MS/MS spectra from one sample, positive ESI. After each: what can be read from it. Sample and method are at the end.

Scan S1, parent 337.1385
247.1429|0.7 [C14H19N2O2+ (loss of C2H2O4)];261.1220|0.9 [C14H17N2O3+ (loss of C2H4O3)];275.1387|1.8 [C15H19N2O3+ (loss of CH2O3)];277.1191|0.6;291.1344|0.8;293.1486|1.3 [C15H21N2O4+ (loss of CO2)];305.1120|6.5 [C15H17N2O5+ (loss of CH4O)];319.1290|5.5;319.1659|1.4;337.1400|100.0 [C16H21N2O6+ (precursor)]
Annotation: Best ion formula, uncertain: C16H21N2O6+. This scan alone may not settle the call. Estimated probability 0.88. RT 2.6 min.

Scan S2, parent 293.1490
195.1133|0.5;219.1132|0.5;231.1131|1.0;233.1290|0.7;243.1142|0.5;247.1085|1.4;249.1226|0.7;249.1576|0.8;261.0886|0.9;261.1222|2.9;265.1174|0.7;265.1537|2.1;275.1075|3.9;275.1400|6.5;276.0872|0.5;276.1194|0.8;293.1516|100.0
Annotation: Neutral losses: CO to 265.1537, C2H4 to 265.1174, CH4O to 261.1222. RT 2.8 min.

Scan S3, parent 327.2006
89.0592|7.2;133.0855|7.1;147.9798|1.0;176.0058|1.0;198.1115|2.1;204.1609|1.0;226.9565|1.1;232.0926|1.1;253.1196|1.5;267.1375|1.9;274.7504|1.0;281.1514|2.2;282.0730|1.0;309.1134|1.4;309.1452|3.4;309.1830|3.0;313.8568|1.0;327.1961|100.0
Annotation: Small ions: 133.0855 C6H13O3+, 89.0592 C4H9O2+. Possible markers: 133.0855 (polyethylene glycol unit), 89.0592 (polyethylene glycol unit). RT 2.9 min.

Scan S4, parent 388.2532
87.0436|3.1;89.0592|81.1 [C4H9O2+];107.0696|6.1 [C4H11O3+];130.0861|2.6;131.0697|2.7;133.0854|100.0 [C6H13O3+];151.0965|2.3;177.1115|25.8 [C8H17O4+];221.1382|2.1;239.1501|2.2;283.1759|2.9;327.2010|4.0;370.1753|2.7;371.1617|2.7;371.2273|10.4;388.2482|9.2 [C16H38NO9+ (precursor)]
Annotation: [M+NH4]+ of C16H34O9, probably Octaethylene glycol, OCCOCCOCCOCCOCCOCCOCCOCCO. Likely class: Organooxygen compounds. Estimated probability 0.89. RT 3.2 min.
Candidates for C16H34O9 [M+NH4]+, with the chance of each: Octaethylene glycol, OCCOCCOCCOCCOCCOCCOCCOCCO: 0.89; other: 0.11

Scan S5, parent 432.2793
87.0436|4.7 [C4H7O2+];89.0592|85.5 [C4H9O2+];107.0697|6.2 [C4H11O3+];130.0858|2.7;131.0700|2.7;133.0854|100.0 [C6H13O3+];134.0885|2.8;151.0960|2.0;177.1115|23.5 [C8H17O4+];221.1376|3.3;239.1486|2.0;371.2279|2.0;415.2521|4.2 [C18H39O10+ (loss of NH3)]
Annotation: [M+NH4]+ of C18H38O10, probably Nonaethylene glycol, OCCOCCOCCOCCOCCOCCOCCOCCOCCO. Likely class: Organooxygen compounds. Estimated probability 0.88. RT 3.4 min.
Candidates for C18H38O10 [M+NH4]+, with the chance of each: Nonaethylene glycol, OCCOCCOCCOCCOCCOCCOCCOCCOCCO: 0.88; other: 0.12

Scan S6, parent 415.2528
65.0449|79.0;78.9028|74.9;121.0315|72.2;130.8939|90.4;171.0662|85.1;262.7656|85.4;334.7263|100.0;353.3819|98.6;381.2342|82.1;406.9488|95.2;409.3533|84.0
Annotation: Ion formula C18H39O10+; adduct and structure open. This scan alone may not settle the call. RT 3.4 min.

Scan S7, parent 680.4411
86.9313|3.4;87.0435|12.4 [C4H7O2+];89.0591|100.0 [C4H9O2+];107.0700|10.1 [C4H11O3+];113.1102|3.6;131.0690|3.8;133.0853|87.9 [C6H13O3+];175.0960|3.6;177.1118|18.0 [C8H17O4+];235.7998|3.2;342.1668|3.4;419.1788|3.3;470.3578|3.2;526.1047|3.6;541.0128|3.4;607.7077|3.8;625.8033|3.2;667.5311|3.3
Annotation: Ion C30H66NO15+, likely [M+NH4]+ of C30H62O15; structure open. Likely class: Organooxygen compounds. Estimated probability 0.85. RT 4.2 min.
Candidates for C30H62O15 [M+NH4]+, with the chance of each: CCOCCOCCOCCOCCOCCOCCOCCOCCOCCOCCOCCOCCOCCOCCO: 0.43; OCCOCCOCCOCCOCCOCCOCCCCOCCOCCOCCOCCOCCOCCOCCO: 0.17; other: 0.40

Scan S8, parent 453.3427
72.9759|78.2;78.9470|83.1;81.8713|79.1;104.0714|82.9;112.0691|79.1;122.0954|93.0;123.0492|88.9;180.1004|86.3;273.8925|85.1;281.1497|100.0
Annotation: Ion formula C24H45N4O4+; adduct and structure open. This scan alone may not settle the call. RT 4.2 min.

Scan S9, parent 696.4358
87.0435|14.9 [C4H7O2+];89.0592|100.0 [C4H9O2+];107.0697|7.8 [C4H11O3+];131.0697|6.7 [C6H11O3+];133.0854|93.6 [C6H13O3+];175.0961|3.1;177.1115|17.2 [C8H17O4+]
Annotation: [M+NH4]+ of C30H62O16, probably HO-PEG15-OH, OCCOCCOCCOCCOCCOCCOCCOCCOCCOCCOCCOCCOCCOCCOCCO. Likely class: Organooxygen compounds. Estimated probability 0.89. RT 4.3 min.
Candidates for C30H62O16 [M+NH4]+, with the chance of each: HO-PEG15-OH, OCCOCCOCCOCCOCCOCCOCCOCCOCCOCCOCCOCCOCCOCCOCCO: 0.89; other: 0.11

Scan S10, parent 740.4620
73.0643|2.1;87.0435|18.0 [C4H7O2+];89.0591|100.0 [C4H9O2+];90.0626|3.9;107.0697|7.6 [C4H11O3+];117.0903|2.6;130.0857|2.0;131.0698|6.3 [C6H11O3+];133.0854|90.6 [C6H13O3+];134.0886|4.8;175.0959|4.0;177.1115|17.3 [C8H17O4+]
Annotation: [M+NH4]+ of C32H66O17, probably HO-PEG16-OH, OCCOCCOCCOCCOCCOCCOCCOCCOCCOCCOCCOCCOCCOCCOCCOCCO. Likely class: Organooxygen compounds. Estimated probability 0.84. RT 4.4 min.
Candidates for C32H66O17 [M+NH4]+, with the chance of each: HO-PEG16-OH, OCCOCCOCCOCCOCCOCCOCCOCCOCCOCCOCCOCCOCCOCCOCCOCCO: 0.84; other: 0.16

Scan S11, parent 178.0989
55.0539|0.8 [C4H7+];69.0331|0.6 [C4H5O+];81.0695|0.6;83.0851|7.2 [C6H11+ (loss of C2H6ClNO)];86.0596|1.9 [C4H8NO+ (loss of C4H9Cl)];97.1007|15.5 [C7H13+ (loss of CH4ClNO)];100.0752|1.7 [C5H10NO+ (loss of C3H7Cl)];100.1116|2.0 [C6H14N+ (loss of C2H3ClO)];107.0850|2.1;124.1117|0.6;125.0957|11.8;142.1223|6.6 [C8H16NO+ (loss of HCl)];178.0987|100.0 [C8H17ClNO+ (precursor)]
Annotation: Tentatively 8-chlorooctanamide, NC(=O)CCCCCCCCl (C8H16ClNO, [M+H]+). Likely class: Fatty Acyls. Estimated probability 0.64. RT 5.9 min.
Candidates for C8H16ClNO [M+H]+, with the chance of each: 8-chlorooctanamide, NC(=O)CCCCCCCCl: 0.64; other: 0.36

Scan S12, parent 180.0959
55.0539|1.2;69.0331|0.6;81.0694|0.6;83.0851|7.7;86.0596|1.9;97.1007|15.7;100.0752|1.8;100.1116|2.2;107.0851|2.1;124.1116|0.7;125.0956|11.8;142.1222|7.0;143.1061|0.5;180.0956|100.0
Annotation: Tentatively 8-chlorooctanamide, NC(=O)CCCCCCCCl (C8H16ClNO, [M+H]+). The selected precursor is its M+2 isotope peak. Estimated probability 0.56. RT 5.9 min.

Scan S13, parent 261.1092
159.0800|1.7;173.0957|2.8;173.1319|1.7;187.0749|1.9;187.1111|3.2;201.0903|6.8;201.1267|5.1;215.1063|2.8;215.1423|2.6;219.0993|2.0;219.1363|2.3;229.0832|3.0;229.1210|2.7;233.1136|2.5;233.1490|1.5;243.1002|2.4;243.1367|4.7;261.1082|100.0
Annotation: Best ion formula, uncertain: C13H18NaO4+. RT 6.6 min.

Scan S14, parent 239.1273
83.0850|25.2 [C6H11+];105.0330|30.8 [C7H5O+];151.1115|22.5 [C10H15O+ (loss of C3H4O3)];161.0955|24.7 [C11H13O+ (loss of C2H6O3)];163.0748|57.7 [C10H11O2+ (loss of C3H8O2)];165.0904|31.2 [C10H13O2+ (loss of C3H6O2)];179.0701|45.5 [C10H11O3+ (loss of C3H8O)];179.1061|85.9 [C11H15O2+ (loss of C2H4O2)];181.0859|32.4 [C10H13O3+ (loss of C3H6O)];197.0796|24.2 [C10H13O4+ (loss of C3H6)];197.0954|25.4;197.1162|33.1 [C11H17O3+ (loss of C2H2O)];197.1318|23.0;207.1007|69.0 [C12H15O3+ (loss of CH4O)];211.0733|30.9;211.1114|66.1;221.1163|35.8 [C13H17O3+ (loss of H2O)];239.1253|100.0 [C13H19O4+ (precursor)]
Annotation: Ion C13H19O4+, likely [M+H]+ of C13H18O4; structure open. Estimated probability 0.85. RT 6.7 min.

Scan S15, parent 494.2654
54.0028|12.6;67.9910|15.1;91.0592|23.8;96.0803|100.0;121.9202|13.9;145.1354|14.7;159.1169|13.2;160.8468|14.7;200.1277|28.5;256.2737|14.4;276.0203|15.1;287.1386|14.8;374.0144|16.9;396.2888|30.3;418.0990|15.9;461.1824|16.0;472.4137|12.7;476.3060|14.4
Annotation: Neutral losses: H3PO4 to 396.2888. Small ions: 96.0803 C6H10N+. RT 6.9 min.

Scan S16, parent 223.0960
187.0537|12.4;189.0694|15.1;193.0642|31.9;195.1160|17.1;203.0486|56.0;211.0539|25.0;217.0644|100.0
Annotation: Best ion formula, uncertain: C12H15O4+. This scan alone may not settle the call. RT 7.1 min.

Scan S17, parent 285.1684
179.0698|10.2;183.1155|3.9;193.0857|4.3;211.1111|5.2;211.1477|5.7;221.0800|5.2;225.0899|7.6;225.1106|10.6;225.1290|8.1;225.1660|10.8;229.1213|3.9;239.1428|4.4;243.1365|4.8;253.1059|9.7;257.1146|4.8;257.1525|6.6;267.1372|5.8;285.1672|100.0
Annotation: Unassigned. RT 7.2 min.

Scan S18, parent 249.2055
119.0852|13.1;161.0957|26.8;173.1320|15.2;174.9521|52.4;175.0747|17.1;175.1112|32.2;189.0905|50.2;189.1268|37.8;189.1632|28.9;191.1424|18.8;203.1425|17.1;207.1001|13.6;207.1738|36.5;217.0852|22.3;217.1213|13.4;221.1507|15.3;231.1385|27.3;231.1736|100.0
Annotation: Best ion formula, uncertain: C13H29O4+. The call may need more than this one scan. RT 7.2 min.

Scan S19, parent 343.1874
55.0539|10.5 [C4H7+];57.0695|28.6 [C4H9+];59.0488|3.8;83.0851|30.7 [C6H11+];89.0592|9.3 [C4H9O2+];98.9837|50.2 [H4O4P+];101.0956|42.2 [C6H13O+];116.9944|3.3;124.9994|23.6 [C2H6O4P+];142.1221|3.5;143.0099|100.0 [C2H8O5P+];145.1217|2.4;169.0254|6.7 [C4H10O5P+];187.0360|13.8 [C4H12O6P+];199.0724|30.1 [C6H16O5P+];243.0985|59.2 [C8H20O6P+];244.1022|3.4;299.1618|2.3
Annotation: Tentatively bis(2-butoxyethyl) 2-hydroxyethyl phosphate, CCCCOCCOP(=O)(OCCO)OCCOCCCC (C14H31O7P, [M+H]+). Likely class: Organic phosphoric acids and derivatives. Estimated probability 0.63. RT 7.3 min.
Candidates for C14H31O7P [M+H]+, with the chance of each: bis(2-butoxyethyl) 2-hydroxyethyl phosphate, CCCCOCCOP(=O)(OCCO)OCCOCCCC: 0.63; CCCCOCCOCCOP(=O)(O)OCCOCCCC (in silico): 0.05; other: 0.32

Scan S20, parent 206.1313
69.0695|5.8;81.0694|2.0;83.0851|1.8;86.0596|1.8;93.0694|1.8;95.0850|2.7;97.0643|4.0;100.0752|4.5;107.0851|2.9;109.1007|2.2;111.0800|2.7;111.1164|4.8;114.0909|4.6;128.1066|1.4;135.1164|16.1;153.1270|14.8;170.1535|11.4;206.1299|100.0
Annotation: Neutral losses: HCl to 170.1535. Small ions: 170.1535 C10H20NO+, 153.1270 C10H17O+, 135.1164 C10H15+, 128.1066 C7H14NO+, 114.0909 C6H12NO+, 111.1164 C8H15+, 100.0752 C5H10NO+, 86.0596 C4H8NO+, 83.0851 C6H11+, 69.0695 C5H9+. RT 7.6 min.

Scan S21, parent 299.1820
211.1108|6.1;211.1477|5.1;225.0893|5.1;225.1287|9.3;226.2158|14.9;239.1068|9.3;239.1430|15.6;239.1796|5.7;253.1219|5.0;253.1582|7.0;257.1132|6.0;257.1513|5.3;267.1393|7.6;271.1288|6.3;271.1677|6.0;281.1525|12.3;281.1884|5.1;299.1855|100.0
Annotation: Likely calcium adduct ion: CaC14H31N2S+. Estimated probability 0.62. RT 7.7 min.

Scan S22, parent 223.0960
135.0798|2.9;137.0587|2.3;149.0228|100.0 [C8H5O3+ (loss of C4H10O)];149.0957|3.9;163.0748|3.2;163.1110|8.1;163.1470|2.4;177.0540|37.6 [C10H9O3+ (loss of C2H6O)];177.1275|3.1;181.1000|2.4;191.1058|4.0;193.0630|3.3;195.1156|5.2;203.0488|5.8;205.1215|4.4;205.1583|7.8;211.0539|2.6;217.0640|11.1
Annotation: Tentatively Diethyl phthalate, CCOC(=O)c1ccccc1C(=O)OCC or a related isomer (C12H14O4, [M+H]+). Estimated probability 0.56. RT 7.9 min.
Candidates for C12H14O4 [M+H]+, with the chance of each: Diethyl phthalate, CCOC(=O)c1ccccc1C(=O)OCC: 0.44; other: 0.56

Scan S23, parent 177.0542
107.0850|3.0;117.0691|2.5;121.1007|4.7;131.0851|3.2;135.0802|3.5;135.1163|2.5;149.0229|100.0 [C8H5O3+ (loss of C2H4)];149.0957|7.1;149.1320|2.1;159.0798|5.1;159.1163|5.8
Annotation: Likely Monoethyl phthalate, CCOC(=O)c1ccccc1C(=O)O or a close isomer (C10H10O4, [M+H-H2O]+). Estimated probability 0.75. RT 8.2 min.
Candidates for C10H10O4 [M+H-H2O]+, with the chance of each: Monoethyl phthalate, CCOC(=O)c1ccccc1C(=O)O: 0.32; other: 0.68

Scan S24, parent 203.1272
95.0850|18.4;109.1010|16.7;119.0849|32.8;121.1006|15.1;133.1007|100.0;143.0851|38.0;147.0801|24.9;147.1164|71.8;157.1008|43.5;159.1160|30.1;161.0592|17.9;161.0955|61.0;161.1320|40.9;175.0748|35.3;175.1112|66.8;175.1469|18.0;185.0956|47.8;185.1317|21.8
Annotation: Best ion formula, uncertain: C10H19O4+. May be an in-source fragment. RT 8.2 min.

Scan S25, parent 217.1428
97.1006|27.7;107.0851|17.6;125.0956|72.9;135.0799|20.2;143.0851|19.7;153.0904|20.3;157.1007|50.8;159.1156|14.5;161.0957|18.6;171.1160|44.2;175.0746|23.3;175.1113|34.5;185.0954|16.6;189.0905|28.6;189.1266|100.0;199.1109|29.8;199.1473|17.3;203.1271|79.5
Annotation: Ion C11H21O4+, likely [M+H]+ of C11H20O4; structure open. RT 8.2 min.

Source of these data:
MS platform: Q Exactive
Run details: run type: standard
Data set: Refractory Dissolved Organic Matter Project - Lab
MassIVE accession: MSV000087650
